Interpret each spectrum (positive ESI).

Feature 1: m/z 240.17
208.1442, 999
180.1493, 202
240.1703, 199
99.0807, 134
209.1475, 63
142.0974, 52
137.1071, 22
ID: Small ions: 142.0974 C6H12N3O+, 99.0807 C6H11O+. No formula scored well. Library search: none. Retention 138 s.

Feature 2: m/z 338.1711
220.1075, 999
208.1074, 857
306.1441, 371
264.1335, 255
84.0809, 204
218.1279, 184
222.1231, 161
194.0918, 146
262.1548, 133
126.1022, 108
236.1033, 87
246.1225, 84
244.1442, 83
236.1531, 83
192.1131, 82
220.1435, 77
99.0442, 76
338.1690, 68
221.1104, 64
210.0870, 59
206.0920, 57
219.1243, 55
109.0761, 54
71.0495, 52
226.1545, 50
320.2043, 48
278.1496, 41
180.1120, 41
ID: Small ions: 109.0761 C6H9N2+, 99.0442 C5H7O2+, 84.0809 C5H10N+, 71.0495 C4H7O+. Commonly read as 84.0809 (lysine or pipecolate immonium), though other structures fit. No formula scored well. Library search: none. Retention 135 s.

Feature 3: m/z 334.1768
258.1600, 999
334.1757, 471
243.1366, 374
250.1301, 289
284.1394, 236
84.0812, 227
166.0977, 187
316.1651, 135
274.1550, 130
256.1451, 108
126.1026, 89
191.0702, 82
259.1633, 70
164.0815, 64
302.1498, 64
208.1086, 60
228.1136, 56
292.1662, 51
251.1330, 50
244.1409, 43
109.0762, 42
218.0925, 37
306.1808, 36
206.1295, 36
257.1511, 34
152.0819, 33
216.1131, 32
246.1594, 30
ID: Small ions: 166.0977 C8H12N3O+, 84.0812 C5H10N+. Commonly read as 84.0812 (lysine or pipecolate immonium), though other structures fit. No formula scored well. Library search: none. Retention 133 s.

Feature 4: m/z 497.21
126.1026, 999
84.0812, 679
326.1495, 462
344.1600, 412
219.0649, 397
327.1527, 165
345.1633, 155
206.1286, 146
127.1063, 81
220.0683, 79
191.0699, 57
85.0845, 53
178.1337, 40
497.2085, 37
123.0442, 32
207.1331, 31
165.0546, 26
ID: Small ions: 84.0812 C5H10N+. Commonly read as 84.0812 (lysine or pipecolate immonium), though other structures fit. No formula scored well. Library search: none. Retention 136 s.

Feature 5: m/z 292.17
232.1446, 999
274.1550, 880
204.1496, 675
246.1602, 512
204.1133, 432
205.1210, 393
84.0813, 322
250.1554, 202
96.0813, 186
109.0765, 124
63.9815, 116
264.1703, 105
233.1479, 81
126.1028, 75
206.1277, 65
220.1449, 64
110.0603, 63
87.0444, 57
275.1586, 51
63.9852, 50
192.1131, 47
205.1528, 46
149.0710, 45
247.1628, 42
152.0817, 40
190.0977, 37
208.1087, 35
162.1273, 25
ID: Small ions: 110.0603 C6H8NO+, 96.0813 C6H10N+, 87.0444 C4H7O2+, 84.0813 C5H10N+. Commonly read as 84.0813 (lysine or pipecolate immonium), though other structures fit. No formula scored well. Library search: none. Retention 130 s.

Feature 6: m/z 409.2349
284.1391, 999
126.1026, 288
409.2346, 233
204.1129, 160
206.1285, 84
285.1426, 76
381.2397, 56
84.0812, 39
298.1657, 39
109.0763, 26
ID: No formula scored well. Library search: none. Retention 135 s.

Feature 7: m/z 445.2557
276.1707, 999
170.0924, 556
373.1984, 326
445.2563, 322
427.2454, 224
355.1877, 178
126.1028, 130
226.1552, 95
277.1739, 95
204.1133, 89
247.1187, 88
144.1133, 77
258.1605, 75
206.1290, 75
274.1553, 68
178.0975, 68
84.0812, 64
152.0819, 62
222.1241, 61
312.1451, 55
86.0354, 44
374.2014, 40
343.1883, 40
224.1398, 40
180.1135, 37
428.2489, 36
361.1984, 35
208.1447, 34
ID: Small ions: 170.0924 C7H12N3O2+, 152.0819 C7H10N3O+, 144.1133 C6H14N3O+, 84.0812 C5H10N+. No formula scored well. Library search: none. Retention 131 s.

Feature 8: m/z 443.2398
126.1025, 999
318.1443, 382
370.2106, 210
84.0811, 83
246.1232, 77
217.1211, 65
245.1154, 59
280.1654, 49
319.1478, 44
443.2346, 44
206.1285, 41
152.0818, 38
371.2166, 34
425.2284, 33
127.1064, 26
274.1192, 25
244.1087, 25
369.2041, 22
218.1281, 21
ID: Small ions: 84.0811 C5H10N+. No formula scored well. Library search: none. Retention 138 s.

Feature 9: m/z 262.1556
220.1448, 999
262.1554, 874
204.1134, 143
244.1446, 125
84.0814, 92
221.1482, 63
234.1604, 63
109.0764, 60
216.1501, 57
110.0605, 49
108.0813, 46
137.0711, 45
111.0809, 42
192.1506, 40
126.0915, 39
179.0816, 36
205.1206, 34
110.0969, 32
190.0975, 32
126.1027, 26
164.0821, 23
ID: Small ions: 109.0764 C6H9N2+, 84.0814 C5H10N+. No formula scored well. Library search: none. Retention 132 s.

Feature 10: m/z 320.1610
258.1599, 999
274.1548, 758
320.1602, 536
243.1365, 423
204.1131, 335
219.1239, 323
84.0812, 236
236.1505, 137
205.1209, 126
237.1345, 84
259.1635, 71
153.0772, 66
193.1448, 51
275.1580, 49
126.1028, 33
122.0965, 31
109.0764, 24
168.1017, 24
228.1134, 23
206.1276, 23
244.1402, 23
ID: Small ions: 153.0772 C6H9N4O+, 84.0812 C5H10N+. Commonly read as 84.0812 (lysine or pipecolate immonium), though other structures fit. No formula scored well. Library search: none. Retention 137 s.

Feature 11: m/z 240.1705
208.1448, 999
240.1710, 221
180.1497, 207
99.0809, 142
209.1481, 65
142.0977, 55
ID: Small ions: 142.0977 C6H12N3O+, 99.0809 C6H11O+. No formula scored well. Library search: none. Retention 132 s.

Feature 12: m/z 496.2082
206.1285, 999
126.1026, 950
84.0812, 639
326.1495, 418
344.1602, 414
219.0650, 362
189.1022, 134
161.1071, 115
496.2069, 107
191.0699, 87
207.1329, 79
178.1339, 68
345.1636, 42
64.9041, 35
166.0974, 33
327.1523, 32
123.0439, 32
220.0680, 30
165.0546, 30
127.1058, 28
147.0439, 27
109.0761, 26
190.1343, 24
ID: Small ions: 161.1071 C10H13N2+, 84.0812 C5H10N+. Commonly read as 84.0812 (lysine or pipecolate immonium), though other structures fit. No formula scored well. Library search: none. Retention 133 s.

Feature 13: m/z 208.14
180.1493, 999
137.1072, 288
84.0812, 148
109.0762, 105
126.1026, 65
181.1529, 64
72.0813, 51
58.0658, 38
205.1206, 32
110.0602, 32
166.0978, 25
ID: No formula scored well. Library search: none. Retention 130 s.

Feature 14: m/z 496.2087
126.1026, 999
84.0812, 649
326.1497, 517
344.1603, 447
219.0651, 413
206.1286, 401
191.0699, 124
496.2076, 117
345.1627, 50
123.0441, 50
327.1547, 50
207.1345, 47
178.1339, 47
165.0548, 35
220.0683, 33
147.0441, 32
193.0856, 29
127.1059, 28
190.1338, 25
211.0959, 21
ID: Small ions: 123.0441 C7H7O2+, 84.0812 C5H10N+. Commonly read as 84.0812 (lysine or pipecolate immonium), though other structures fit. No formula scored well. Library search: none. Retention 137 s.

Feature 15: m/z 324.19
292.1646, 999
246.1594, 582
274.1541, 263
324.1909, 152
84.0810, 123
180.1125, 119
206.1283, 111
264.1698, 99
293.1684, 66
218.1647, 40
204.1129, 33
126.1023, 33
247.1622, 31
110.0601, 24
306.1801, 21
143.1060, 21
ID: Small ions: 84.0810 C5H10N+. No formula scored well. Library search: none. Retention 135 s.

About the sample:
Sample origin: Euphorbiaceae
Instrument: Q-Exactive Plus
Preparation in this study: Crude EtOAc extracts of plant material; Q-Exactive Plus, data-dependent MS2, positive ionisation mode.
Study design: A collection of crude ethyl acetate extracts from New Caledonian Euphorbiaceae plant species, profiled by untargeted LC-MS/MS for natural product discovery and molecular networking. Each run is a different plant sample, so there is no designed comparison between conditions.
Sample: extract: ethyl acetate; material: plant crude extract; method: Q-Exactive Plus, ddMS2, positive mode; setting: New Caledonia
Project: New Caledonian Euphorbiaceae part1
